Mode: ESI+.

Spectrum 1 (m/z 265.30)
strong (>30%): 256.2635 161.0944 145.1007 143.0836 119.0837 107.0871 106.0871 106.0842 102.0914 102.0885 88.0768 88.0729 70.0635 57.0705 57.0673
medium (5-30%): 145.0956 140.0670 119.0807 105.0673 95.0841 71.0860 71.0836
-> No confident formula. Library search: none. Eluted at 9.6 min.

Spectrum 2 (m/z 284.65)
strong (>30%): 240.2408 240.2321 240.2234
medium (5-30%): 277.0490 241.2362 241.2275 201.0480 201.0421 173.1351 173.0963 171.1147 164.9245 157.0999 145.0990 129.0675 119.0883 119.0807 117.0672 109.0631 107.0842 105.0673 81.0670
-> No confident formula. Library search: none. Eluted at 9.6 min.

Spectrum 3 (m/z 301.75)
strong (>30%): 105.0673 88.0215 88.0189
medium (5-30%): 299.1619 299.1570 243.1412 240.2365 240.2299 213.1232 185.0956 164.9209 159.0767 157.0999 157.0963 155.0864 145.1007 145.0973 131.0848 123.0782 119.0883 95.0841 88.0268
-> No confident formula. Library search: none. Eluted at 9.7 min.

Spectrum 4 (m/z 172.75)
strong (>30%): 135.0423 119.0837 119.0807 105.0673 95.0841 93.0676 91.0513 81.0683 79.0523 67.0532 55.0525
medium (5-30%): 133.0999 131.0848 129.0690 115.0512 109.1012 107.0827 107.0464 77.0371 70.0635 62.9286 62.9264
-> No confident formula. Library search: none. Eluted at 9.7 min.

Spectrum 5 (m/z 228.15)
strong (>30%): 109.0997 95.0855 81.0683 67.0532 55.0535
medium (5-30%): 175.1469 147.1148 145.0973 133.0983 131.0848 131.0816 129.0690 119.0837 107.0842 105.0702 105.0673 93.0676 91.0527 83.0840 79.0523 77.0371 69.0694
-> Low-mass fragments fit 105.0702 C8H9+, 95.0855 C7H11+. No confident formula. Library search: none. Eluted at 9.7 min.

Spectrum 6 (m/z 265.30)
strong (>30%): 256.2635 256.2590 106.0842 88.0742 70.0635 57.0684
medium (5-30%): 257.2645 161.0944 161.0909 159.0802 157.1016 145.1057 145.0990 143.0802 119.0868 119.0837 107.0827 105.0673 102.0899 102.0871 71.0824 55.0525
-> No confident formula. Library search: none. Eluted at 9.7 min.

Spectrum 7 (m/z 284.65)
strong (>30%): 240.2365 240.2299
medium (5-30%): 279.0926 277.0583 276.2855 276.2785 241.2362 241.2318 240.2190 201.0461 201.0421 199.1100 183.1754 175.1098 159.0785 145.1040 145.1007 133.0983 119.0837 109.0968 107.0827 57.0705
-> No confident formula. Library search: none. Eluted at 9.7 min.

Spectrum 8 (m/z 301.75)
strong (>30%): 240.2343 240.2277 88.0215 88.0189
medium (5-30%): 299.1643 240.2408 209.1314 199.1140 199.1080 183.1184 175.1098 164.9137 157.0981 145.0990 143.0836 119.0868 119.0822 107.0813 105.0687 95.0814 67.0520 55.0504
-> No confident formula. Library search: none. Eluted at 9.7 min.

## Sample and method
Study organism: Water
Sample: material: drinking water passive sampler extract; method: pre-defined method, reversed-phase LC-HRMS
Keywords: Network
